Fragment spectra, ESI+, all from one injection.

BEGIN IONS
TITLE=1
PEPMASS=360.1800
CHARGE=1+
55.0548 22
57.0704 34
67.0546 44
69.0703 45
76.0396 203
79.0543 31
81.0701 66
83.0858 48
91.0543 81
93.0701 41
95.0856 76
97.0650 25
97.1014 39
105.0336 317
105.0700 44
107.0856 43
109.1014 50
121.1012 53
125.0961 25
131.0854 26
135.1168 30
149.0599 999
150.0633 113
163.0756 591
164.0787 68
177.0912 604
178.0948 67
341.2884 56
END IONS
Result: Tentative composition C20H26NO5+. Retention time: 243 s.
Peak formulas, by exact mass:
- m/z 67.0546 C5H7+
- m/z 69.0703 C5H9+
- m/z 81.0701 C6H9+
- m/z 83.0858 C6H11+
- m/z 91.0543 C7H7+
- m/z 93.0701 C7H9+
- m/z 95.0856 C7H11+
- m/z 105.0336 C7H5O+
- m/z 105.0700 C8H9+
- m/z 107.0856 C8H11+
- m/z 109.1014 C8H13+
- m/z 121.1012 C9H13+
- m/z 149.0599 C9H9O2+
- m/z 163.0756 C10H11O2+
- m/z 177.0912 C11H13O2+

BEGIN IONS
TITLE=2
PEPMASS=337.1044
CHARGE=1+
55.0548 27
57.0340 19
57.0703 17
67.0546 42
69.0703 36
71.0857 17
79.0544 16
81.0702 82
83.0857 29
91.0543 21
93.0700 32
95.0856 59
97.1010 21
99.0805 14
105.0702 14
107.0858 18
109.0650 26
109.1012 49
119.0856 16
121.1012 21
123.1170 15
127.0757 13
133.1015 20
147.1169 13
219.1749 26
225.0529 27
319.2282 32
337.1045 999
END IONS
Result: Likely formula C18H18O5 ([M+Na]+, ion C18H18NaO5+). Retention time: 243 s.
Peak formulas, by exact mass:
- m/z 55.0548 C4H7+
- m/z 57.0340 C3H5O+
- m/z 57.0703 C4H9+
- m/z 67.0546 C5H7+
- m/z 69.0703 C5H9+
- m/z 71.0857 C5H11+
- m/z 79.0544 C6H7+
- m/z 81.0702 C6H9+
- m/z 83.0857 C6H11+
- m/z 91.0543 C7H7+
- m/z 93.0700 C7H9+
- m/z 95.0856 C7H11+
- m/z 97.1010 C7H13+
- m/z 99.0805 C6H11O+
- m/z 105.0702 C8H9+
- m/z 107.0858 C8H11+
- m/z 109.0650 C7H9O+
- m/z 109.1012 C8H13+
- m/z 119.0856 C9H11+
- m/z 121.1012 C9H13+
- m/z 127.0757 C7H11O2+
- m/z 133.1015 C10H13+
- m/z 147.1169 C11H15+
- m/z 225.0529 C12H10NaO3+
- m/z 337.1045 precursor

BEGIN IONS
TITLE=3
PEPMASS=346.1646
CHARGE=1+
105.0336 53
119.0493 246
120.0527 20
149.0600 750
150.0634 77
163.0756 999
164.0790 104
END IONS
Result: Tentatively 2-(2-benzoyloxyethoxy)ethyl 4-methylbenzoate, Cc1ccc(C(=O)OCCOCCOC(=O)c2ccccc2)cc1 or a related isomer (C19H20O5, [M+NH4]+). Class: Benzene and substituted derivatives. Retention time: 245 s.
Peak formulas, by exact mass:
- m/z 105.0336 C7H5O+
- m/z 119.0493 C8H7O+
- m/z 149.0600 C9H9O2+
- m/z 163.0756 C10H11O2+
Possible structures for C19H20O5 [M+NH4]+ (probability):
- 39% 2-(2-benzoyloxyethoxy)ethyl 4-methylbenzoate, Cc1ccc(C(=O)OCCOCCOC(=O)c2ccccc2)cc1
- 4% Cc1cccc(C(=O)OCCOCCOC(=O)c2ccccc2)c1 (in silico)
- 57% none of these

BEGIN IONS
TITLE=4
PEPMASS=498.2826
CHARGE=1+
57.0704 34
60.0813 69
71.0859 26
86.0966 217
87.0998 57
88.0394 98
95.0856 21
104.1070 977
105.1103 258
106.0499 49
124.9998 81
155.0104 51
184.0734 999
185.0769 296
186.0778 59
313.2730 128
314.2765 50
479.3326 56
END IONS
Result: Probably LPS 16:0, C22H44NO9P, as [M+H]+. Retention time: 243 s.
Peak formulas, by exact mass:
- m/z 60.0813 C3H10N+
- m/z 86.0966 C5H12N+
- m/z 88.0394 C3H6NO2+
- m/z 104.1070 C5H14NO+
- m/z 106.0499 C3H8NO3+
- m/z 124.9998 C2H6O4P+
- m/z 155.0104 C3H8O5P+
- m/z 184.0734 C5H15NO4P+
- m/z 313.2730 C19H37O3+

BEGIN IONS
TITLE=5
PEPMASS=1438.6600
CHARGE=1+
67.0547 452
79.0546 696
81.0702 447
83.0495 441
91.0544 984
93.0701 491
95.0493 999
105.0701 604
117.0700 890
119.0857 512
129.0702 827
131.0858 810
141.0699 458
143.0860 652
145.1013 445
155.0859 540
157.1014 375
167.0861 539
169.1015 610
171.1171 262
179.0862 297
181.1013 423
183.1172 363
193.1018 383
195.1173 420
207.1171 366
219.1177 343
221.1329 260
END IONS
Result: Low-mass fragments fit 171.1171 C13H15+, 169.1015 C13H13+, 157.1014 C12H13+, 155.0859 C12H11+, 145.1013 C11H13+, 143.0860 C11H11+, 141.0699 C11H9+, 131.0858 C10H11+, 129.0702 C10H9+, 119.0857 C9H11+, 117.0700 C9H9+, 105.0701 C8H9+, 93.0701 C7H9+, 91.0544 C7H7+, 83.0495 C5H7O+, 81.0702 C6H9+, 79.0546 C6H7+, 67.0547 C5H7+. Possible markers: 91.0544 (benzyl or tropylium). Formula: undetermined. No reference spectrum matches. Retention time: 247 s.

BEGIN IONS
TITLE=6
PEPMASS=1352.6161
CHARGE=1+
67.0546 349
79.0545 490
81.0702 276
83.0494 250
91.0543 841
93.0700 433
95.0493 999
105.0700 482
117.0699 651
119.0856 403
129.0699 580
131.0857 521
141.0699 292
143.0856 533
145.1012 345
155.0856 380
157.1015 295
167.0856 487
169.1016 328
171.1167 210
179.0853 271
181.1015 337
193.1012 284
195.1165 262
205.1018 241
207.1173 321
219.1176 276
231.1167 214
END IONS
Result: Low-mass fragments fit 171.1167 C13H15+, 169.1016 C13H13+, 157.1015 C12H13+, 155.0856 C12H11+, 145.1012 C11H13+, 143.0856 C11H11+, 141.0699 C11H9+, 131.0857 C10H11+, 129.0699 C10H9+, 119.0856 C9H11+, 117.0699 C9H9+, 105.0700 C8H9+, 93.0700 C7H9+, 91.0543 C7H7+, 81.0702 C6H9+, 79.0545 C6H7+, 67.0546 C5H7+. Possible markers: 91.0543 (benzyl or tropylium). Formula: undetermined. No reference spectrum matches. Retention time: 242 s.

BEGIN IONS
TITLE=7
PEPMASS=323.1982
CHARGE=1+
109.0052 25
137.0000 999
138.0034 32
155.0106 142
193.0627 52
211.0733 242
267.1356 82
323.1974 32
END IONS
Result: Likely butyl 3-dibutoxyphosphorylpropanoate, CCCCOC(=O)CCP(=O)(OCCCC)OCCCC (C15H31O5P, [M+H]+). Class: Organic phosphonic acids and derivatives. Retention time: 247 s.
Peak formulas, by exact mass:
- m/z 137.0000 C3H6O4P+
- m/z 155.0106 C3H8O5P+
- m/z 193.0627 C7H14O4P+
- m/z 211.0733 C7H16O5P+
- m/z 267.1356 C11H24O5P+
- m/z 323.1974 precursor
Possible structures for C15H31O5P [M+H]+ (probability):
- 73% butyl 3-dibutoxyphosphorylpropanoate, CCCCOC(=O)CCP(=O)(OCCCC)OCCCC
- 27% none of these

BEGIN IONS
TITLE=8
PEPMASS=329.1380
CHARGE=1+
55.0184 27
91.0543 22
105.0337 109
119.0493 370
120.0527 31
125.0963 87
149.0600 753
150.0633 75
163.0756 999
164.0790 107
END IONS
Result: Tentatively 2-(2-benzoyloxyethoxy)ethyl 4-methylbenzoate, Cc1ccc(C(=O)OCCOCCOC(=O)c2ccccc2)cc1 (C19H20O5, [M+H]+). Class: Benzene and substituted derivatives. Retention time: 244 s.
Peak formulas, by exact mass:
- m/z 105.0337 C7H5O+
- m/z 119.0493 C8H7O+
- m/z 125.0963 C8H13O+
- m/z 149.0600 C9H9O2+
- m/z 163.0756 C10H11O2+
Possible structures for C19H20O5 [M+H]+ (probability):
- 61% 2-(2-benzoyloxyethoxy)ethyl 4-methylbenzoate, Cc1ccc(C(=O)OCCOCCOC(=O)c2ccccc2)cc1
- 39% none of these

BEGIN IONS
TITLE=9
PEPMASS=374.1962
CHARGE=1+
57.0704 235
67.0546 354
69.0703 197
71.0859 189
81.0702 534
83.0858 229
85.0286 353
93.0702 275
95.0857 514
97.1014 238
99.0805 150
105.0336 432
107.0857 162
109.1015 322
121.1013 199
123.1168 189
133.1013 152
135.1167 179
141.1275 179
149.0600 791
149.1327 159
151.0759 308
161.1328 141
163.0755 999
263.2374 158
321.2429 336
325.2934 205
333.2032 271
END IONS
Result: Likely formula C21H24O5 ([M+NH4]+, ion C21H28NO5+). Retention time: 244 s.
Peak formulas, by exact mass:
- m/z 57.0704 C4H9+
- m/z 67.0546 C5H7+
- m/z 69.0703 C5H9+
- m/z 71.0859 C5H11+
- m/z 81.0702 C6H9+
- m/z 83.0858 C6H11+
- m/z 85.0286 C4H5O2+
- m/z 93.0702 C7H9+
- m/z 95.0857 C7H11+
- m/z 97.1014 C7H13+
- m/z 99.0805 C6H11O+
- m/z 105.0336 C7H5O+
- m/z 107.0857 C8H11+
- m/z 109.1015 C8H13+
- m/z 121.1013 C9H13+
- m/z 123.1168 C9H15+
- m/z 133.1013 C10H13+
- m/z 135.1167 C10H15+
- m/z 141.1275 C9H17O+
- m/z 149.0600 C9H9O2+
- m/z 149.1327 C11H17+
- m/z 151.0759 C9H11O2+
- m/z 161.1328 C12H17+
- m/z 163.0755 C10H11O2+

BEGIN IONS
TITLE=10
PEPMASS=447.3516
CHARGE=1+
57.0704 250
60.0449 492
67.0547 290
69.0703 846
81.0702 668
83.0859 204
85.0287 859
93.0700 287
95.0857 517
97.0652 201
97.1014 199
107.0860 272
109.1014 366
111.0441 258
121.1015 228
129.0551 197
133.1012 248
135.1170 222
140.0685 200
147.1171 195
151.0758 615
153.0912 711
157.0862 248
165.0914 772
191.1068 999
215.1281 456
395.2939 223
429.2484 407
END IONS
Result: Low-mass fragments fit 147.1171 C11H15+, 135.1170 C10H15+, 133.1012 C10H13+, 129.0551 C6H9O3+, 121.1015 C9H13+, 109.1014 C8H13+, 107.0860 C8H11+, 97.1014 C7H13+, 97.0652 C6H9O+, 95.0857 C7H11+, 93.0700 C7H9+, 85.0287 C4H5O2+, 83.0859 C6H11+, 81.0702 C6H9+, 69.0703 C5H9+, 67.0547 C5H7+, 60.0449 C2H6NO+, 57.0704 C4H9+. Formula: undetermined. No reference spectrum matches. Retention time: 247 s.

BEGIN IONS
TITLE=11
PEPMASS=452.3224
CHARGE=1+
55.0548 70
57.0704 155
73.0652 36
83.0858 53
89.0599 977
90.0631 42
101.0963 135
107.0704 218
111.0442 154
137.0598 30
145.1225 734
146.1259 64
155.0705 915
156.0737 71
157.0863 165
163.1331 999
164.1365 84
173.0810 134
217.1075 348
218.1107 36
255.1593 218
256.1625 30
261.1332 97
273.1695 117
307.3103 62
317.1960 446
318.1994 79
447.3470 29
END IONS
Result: Likely Bis[2-(2-butoxyethoxy)ethyl] hexandioate, CCCCOCCOCCOC(=O)CCCCC(=O)OCCOCCOCCCC (C22H42O8, [M+NH4]+). Retention time: 254 s.
Peak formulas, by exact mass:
- m/z 55.0548 C4H7+
- m/z 57.0704 C4H9+ (piece *CCCC)
- m/z 83.0858 C6H11+
- m/z 89.0599 C4H9O2+
- m/z 101.0963 C6H13O+ (piece *CCOCCCC)
- m/z 107.0704 C4H11O3+
- m/z 111.0442 C6H7O2+
- m/z 145.1225 C8H17O2+ (piece *CCOCCOCCCC)
- m/z 155.0705 C8H11O3+
- m/z 157.0863 C8H13O3+
- m/z 163.1331 C8H19O3+ (piece *OCCOCCOCCCC)
- m/z 173.0810 C8H13O4+
- m/z 217.1075 C10H17O5+
Possible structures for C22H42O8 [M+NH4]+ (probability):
- 71% Bis[2-(2-butoxyethoxy)ethyl] hexandioate, CCCCOCCOCCOC(=O)CCCCC(=O)OCCOCCOCCCC
- 3% bis[2-(2-butoxyethoxy)ethyl] 2-propylpropanedioate, CCCCOCCOCCOC(=O)C(CCC)C(=O)OCCOCCOCCCC
- 26% none of these

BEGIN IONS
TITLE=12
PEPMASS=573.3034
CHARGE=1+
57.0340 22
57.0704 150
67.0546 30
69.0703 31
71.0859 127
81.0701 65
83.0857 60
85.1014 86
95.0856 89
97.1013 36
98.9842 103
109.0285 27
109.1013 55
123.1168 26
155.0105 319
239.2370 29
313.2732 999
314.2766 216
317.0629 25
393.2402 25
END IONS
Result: Probably LPI 16:0, C25H49O12P, as [M+H]+. Retention time: 242 s.
Peak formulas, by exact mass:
- m/z 57.0704 C4H9+
- m/z 71.0859 C5H11+
- m/z 81.0701 C6H9+
- m/z 83.0857 C6H11+
- m/z 85.1014 C6H13+
- m/z 95.0856 C7H11+
- m/z 98.9842 H4O4P+
- m/z 109.1013 C8H13+
- m/z 155.0105 C3H8O5P+
- m/z 313.2732 C19H37O3+

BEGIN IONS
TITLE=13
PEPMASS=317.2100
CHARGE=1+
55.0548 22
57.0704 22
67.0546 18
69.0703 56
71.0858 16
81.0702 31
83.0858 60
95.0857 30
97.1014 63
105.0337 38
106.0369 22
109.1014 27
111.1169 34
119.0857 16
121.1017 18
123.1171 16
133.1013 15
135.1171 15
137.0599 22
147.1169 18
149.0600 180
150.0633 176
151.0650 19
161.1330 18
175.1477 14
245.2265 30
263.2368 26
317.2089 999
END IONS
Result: Low-mass fragments fit 161.1330 C12H17+, 147.1169 C11H15+, 135.1171 C10H15+, 133.1013 C10H13+, 123.1171 C9H15+, 121.1017 C9H13+, 119.0857 C9H11+, 111.1169 C8H15+, 109.1014 C8H13+, 97.1014 C7H13+, 95.0857 C7H11+, 83.0858 C6H11+, 81.0702 C6H9+, 71.0858 C5H11+, 69.0703 C5H9+, 67.0546 C5H7+, 57.0704 C4H9+, 55.0548 C4H7+. Formula: undetermined. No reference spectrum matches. Retention time: 256 s.

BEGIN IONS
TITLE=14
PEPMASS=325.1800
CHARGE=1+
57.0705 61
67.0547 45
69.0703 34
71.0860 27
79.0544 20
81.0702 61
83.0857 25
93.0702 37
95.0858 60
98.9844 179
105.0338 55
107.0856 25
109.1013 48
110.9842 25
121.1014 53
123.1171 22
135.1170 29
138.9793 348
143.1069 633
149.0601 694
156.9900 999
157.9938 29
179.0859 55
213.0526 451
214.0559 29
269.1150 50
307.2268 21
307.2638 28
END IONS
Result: Likely formula C14H29O6P ([M+H]+, ion C14H30O6P+). Retention time: 250 s.
Peak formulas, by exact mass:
- m/z 57.0705 C4H9+
- m/z 67.0547 C5H7+
- m/z 81.0702 C6H9+
- m/z 95.0858 C7H11+
- m/z 98.9844 H4O4P+
- m/z 105.0338 C7H5O+
- m/z 109.1013 C8H13+
- m/z 121.1014 C9H13+
- m/z 138.9793 C2H4O5P+
- m/z 143.1069 C8H15O2+
- m/z 149.0601 C9H9O2+
- m/z 156.9900 C2H6O6P+
- m/z 213.0526 C6H14O6P+
- m/z 269.1150 C10H22O6P+

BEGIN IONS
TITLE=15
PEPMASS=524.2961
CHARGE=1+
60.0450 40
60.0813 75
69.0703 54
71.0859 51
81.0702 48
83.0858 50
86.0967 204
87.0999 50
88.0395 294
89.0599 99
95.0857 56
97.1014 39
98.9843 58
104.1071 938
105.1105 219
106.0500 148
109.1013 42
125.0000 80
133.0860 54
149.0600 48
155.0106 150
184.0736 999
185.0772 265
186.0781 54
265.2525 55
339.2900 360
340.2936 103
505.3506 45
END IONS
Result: Tentative composition C24H47NO9P+. A better scan would help confirm this. Retention time: 249 s.
Peak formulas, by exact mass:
- m/z 60.0450 C2H6NO+
- m/z 60.0813 C3H10N+
- m/z 69.0703 C5H9+
- m/z 71.0859 C5H11+
- m/z 81.0702 C6H9+
- m/z 83.0858 C6H11+
- m/z 86.0967 C5H12N+
- m/z 88.0395 C3H6NO2+
- m/z 89.0599 C4H9O2+
- m/z 95.0857 C7H11+
- m/z 98.9843 H4O4P+
- m/z 104.1071 C5H14NO+
- m/z 106.0500 C3H8NO3+
- m/z 109.1013 C8H13+
- m/z 125.0000 C2H6O4P+
- m/z 133.0860 C6H13O3+
- m/z 149.0600 C9H9O2+
- m/z 155.0106 C3H8O5P+
- m/z 184.0736 C5H15NO4P+
- m/z 265.2525 C18H33O+
- m/z 339.2900 C21H39O3+

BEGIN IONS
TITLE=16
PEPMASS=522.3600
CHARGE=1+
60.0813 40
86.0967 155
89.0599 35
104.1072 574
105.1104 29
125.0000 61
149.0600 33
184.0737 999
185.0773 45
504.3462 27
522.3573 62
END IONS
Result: Tentative formulas, best first: C33H48NO4+ (score 0.63, explains 87%). Assuming C33H48NO4+: main product ions: 104.1072 C5H14NO+, 86.0967 C5H12N+. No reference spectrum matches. Retention time: 248 s.

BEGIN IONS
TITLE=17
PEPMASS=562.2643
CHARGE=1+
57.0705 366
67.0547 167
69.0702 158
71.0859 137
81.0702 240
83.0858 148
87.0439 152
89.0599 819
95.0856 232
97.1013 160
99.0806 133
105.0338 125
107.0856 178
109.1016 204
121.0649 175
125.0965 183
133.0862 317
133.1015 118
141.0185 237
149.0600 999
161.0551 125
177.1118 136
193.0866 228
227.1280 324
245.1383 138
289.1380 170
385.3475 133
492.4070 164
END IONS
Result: Tentative composition C29H40NO10+. Retention time: 246 s.
Peak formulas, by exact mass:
- m/z 57.0705 C4H9+
- m/z 67.0547 C5H7+
- m/z 69.0702 C5H9+
- m/z 71.0859 C5H11+
- m/z 81.0702 C6H9+
- m/z 83.0858 C6H11+
- m/z 87.0439 C4H7O2+
- m/z 89.0599 C4H9O2+
- m/z 95.0856 C7H11+
- m/z 97.1013 C7H13+
- m/z 99.0806 C6H11O+
- m/z 105.0338 C7H5O+
- m/z 107.0856 C8H11+
- m/z 109.1016 C8H13+
- m/z 121.0649 C8H9O+
- m/z 125.0965 C8H13O+
- m/z 133.0862 C6H13O3+
- m/z 133.1015 C10H13+
- m/z 141.0185 C6H5O4+
- m/z 149.0600 C9H9O2+
- m/z 177.1118 C8H17O4+
- m/z 193.0866 C11H13O3+
- m/z 227.1280 C12H19O4+
- m/z 245.1383 C12H21O5+

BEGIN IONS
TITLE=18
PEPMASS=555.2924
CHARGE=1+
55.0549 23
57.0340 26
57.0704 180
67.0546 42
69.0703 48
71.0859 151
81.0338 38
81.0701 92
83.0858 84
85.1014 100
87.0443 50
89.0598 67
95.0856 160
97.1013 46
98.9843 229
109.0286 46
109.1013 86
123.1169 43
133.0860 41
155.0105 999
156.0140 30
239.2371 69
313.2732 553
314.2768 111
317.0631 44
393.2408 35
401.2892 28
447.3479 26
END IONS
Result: Probably LPI 16:0, C25H49O12P, as [M+H-H2O]+. Retention time: 243 s.
Peak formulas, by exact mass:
- m/z 57.0704 C4H9+
- m/z 67.0546 C5H7+
- m/z 69.0703 C5H9+
- m/z 71.0859 C5H11+
- m/z 81.0701 C6H9+
- m/z 83.0858 C6H11+
- m/z 85.1014 C6H13+
- m/z 87.0443 C4H7O2+
- m/z 89.0598 C4H9O2+
- m/z 95.0856 C7H11+
- m/z 97.1013 C7H13+
- m/z 98.9843 H4O4P+
- m/z 109.0286 C6H5O2+
- m/z 109.1013 C8H13+
- m/z 123.1169 C9H15+
- m/z 133.0860 C6H13O3+
- m/z 155.0105 C3H8O5P+
- m/z 239.2371 C16H31O+
- m/z 313.2732 C19H37O3+
- m/z 317.0631 C9H18O10P+

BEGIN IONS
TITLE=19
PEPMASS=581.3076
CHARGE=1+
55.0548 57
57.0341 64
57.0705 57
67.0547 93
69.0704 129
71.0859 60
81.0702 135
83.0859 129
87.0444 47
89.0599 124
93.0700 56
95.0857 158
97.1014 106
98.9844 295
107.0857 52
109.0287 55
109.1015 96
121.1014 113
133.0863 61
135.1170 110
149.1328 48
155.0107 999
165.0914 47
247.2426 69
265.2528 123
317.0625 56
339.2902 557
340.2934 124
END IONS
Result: Likely formula C27H51O12P ([M+H-H2O]+, ion C27H50O11P+). Class: Glycerophospholipids. A better scan would help confirm this. Retention time: 251 s.
Peak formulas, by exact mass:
- m/z 55.0548 C4H7+
- m/z 57.0341 C3H5O+
- m/z 57.0705 C4H9+
- m/z 67.0547 C5H7+
- m/z 69.0704 C5H9+
- m/z 71.0859 C5H11+
- m/z 81.0702 C6H9+
- m/z 83.0859 C6H11+
- m/z 87.0444 C4H7O2+
- m/z 89.0599 C4H9O2+
- m/z 93.0700 C7H9+
- m/z 95.0857 C7H11+
- m/z 97.1014 C7H13+
- m/z 98.9844 H4O4P+
- m/z 107.0857 C8H11+
- m/z 109.0287 C6H5O2+
- m/z 109.1015 C8H13+
- m/z 121.1014 C9H13+
- m/z 133.0863 C6H13O3+
- m/z 135.1170 C10H15+
- m/z 149.1328 C11H17+
- m/z 155.0107 C3H8O5P+
- m/z 165.0914 C10H13O2+
- m/z 247.2426 C18H31+
- m/z 265.2528 C18H33O+
- m/z 317.0625 C9H18O10P+
- m/z 339.2902 C21H39O3+

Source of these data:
Organism or sample type: Homo sapiens
Acquired on: Q Exactive
Method: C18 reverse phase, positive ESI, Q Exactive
Extract: ethanol-water (9:1)
Time: day 7
Material: feces
Keywords: SEED, untargeted metabolomics, fecal
